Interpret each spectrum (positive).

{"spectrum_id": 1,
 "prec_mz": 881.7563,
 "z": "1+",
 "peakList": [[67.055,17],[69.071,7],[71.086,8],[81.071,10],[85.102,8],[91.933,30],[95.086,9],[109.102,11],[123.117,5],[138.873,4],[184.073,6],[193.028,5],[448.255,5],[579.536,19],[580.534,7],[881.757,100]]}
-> Ion formula probably C55H102NaO6+. A better scan would help confirm this. Confidence 0.70. Elutes at 17.8 min.
Annotated peaks: m/z 67.055 C5H7+; m/z 69.071 C5H9+; m/z 71.086 C5H11+; m/z 81.071 C6H9+; m/z 85.102 C6H13+; m/z 95.086 C7H11+; m/z 109.102 C8H13+; m/z 123.117 C9H15+; m/z 881.757 C55H102NaO6+ precursor

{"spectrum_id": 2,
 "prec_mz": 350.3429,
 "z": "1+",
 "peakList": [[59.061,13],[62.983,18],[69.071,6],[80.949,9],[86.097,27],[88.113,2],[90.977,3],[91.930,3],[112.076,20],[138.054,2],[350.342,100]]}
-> Ion C23H44NO+, likely [M+H]+ of C23H43NO; structure open. Likely class: Piperidines. Confidence 0.87. Elutes at 17.8 min.
Annotated peaks: m/z 69.071 C5H9+; m/z 86.097 C5H12N+; m/z 88.113 C5H14N+; m/z 112.076 C6H10NO+; m/z 350.342 C23H44NO+ precursor

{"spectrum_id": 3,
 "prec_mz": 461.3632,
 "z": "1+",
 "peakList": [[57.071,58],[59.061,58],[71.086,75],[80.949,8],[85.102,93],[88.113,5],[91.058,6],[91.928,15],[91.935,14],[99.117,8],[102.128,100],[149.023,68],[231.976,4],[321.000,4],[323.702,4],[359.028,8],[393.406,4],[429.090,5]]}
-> Ion C29H49O4+, likely [M+H]+ of C29H48O4; structure open. Confidence 0.87. Elutes at 17.9 min.
Annotated peaks: m/z 57.071 C4H9+; m/z 71.086 C5H11+; m/z 85.102 C6H13+; m/z 99.117 C7H15+; m/z 149.023 C8H5O3+

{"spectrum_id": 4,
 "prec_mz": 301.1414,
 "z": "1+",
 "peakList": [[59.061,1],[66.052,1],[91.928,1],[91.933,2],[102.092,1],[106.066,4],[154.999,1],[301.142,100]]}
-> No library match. No confident formula. Low-mass fragments fit 106.066 C7H8N+, 59.061 C2H7N2+. Elutes at 17.9 min.

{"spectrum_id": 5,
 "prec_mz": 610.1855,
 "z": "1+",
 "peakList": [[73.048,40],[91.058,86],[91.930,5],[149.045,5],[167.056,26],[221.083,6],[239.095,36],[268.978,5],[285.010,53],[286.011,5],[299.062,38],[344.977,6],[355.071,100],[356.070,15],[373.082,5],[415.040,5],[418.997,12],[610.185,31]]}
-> Reads as siloxane background ion. Confidence 0.95. Elutes at 17.9 min.

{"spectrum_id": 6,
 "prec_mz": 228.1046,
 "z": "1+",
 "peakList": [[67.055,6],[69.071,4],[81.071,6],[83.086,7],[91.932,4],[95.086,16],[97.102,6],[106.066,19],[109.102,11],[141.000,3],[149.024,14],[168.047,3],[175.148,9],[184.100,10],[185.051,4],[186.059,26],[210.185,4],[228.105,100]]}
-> Ion formula probably C11H18NO2S+. The call may need more than this one scan. Confidence 0.64. Elutes at 17.9 min.
Annotated peaks: m/z 67.055 C5H7+ loss of C6H11NO2S; m/z 69.071 C5H9+ loss of C6H9NO2S; m/z 81.071 C6H9+ loss of C5H9NO2S; m/z 83.086 C6H11+ loss of C5H7NO2S; m/z 95.086 C7H11+ loss of C4H7NO2S; m/z 97.102 C7H13+ loss of C4H5NO2S; m/z 106.066 C7H8N+ loss of C4H10O2S; m/z 109.102 C8H13+ loss of C3H5NO2S; m/z 141.000 C6H5O2S+ loss of C5H13N; m/z 168.047 C8H10NOS+ loss of C3H8O; m/z 186.059 C8H12NO2S+ loss of C3H6; m/z 228.105 C11H18NO2S+ precursor

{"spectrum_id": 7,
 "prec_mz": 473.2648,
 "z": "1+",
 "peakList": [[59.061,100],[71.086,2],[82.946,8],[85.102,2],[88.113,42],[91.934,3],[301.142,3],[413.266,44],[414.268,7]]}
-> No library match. Formula candidates: C26H37N2O6+ (score 0.21, explains 79%). Low-mass fragments fit 88.113 C5H14N+, 59.061 C2H7N2+. Elutes at 17.9 min.

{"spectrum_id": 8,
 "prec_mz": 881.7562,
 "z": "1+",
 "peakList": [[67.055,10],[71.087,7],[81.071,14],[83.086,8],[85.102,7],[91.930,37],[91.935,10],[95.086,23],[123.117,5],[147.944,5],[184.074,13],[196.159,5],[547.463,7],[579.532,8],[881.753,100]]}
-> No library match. No confident formula. Low-mass fragments fit 123.117 C9H15+, 95.086 C7H11+, 85.102 C6H13+, 83.086 C6H11+, 81.071 C6H9+, 71.087 C5H11+, 67.055 C5H7+. Elutes at 18.0 min.

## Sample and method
Organism or sample type: Homo sapiens
Instrument: Q-Exactive
Preparation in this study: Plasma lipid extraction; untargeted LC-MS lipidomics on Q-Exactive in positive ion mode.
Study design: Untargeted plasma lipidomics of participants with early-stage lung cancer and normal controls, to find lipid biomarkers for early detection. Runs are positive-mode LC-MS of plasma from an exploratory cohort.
Run details: clinical group: early-stage lung cancer; method: positive mode LC-MS, Q-Exactive; material: plasma
Project: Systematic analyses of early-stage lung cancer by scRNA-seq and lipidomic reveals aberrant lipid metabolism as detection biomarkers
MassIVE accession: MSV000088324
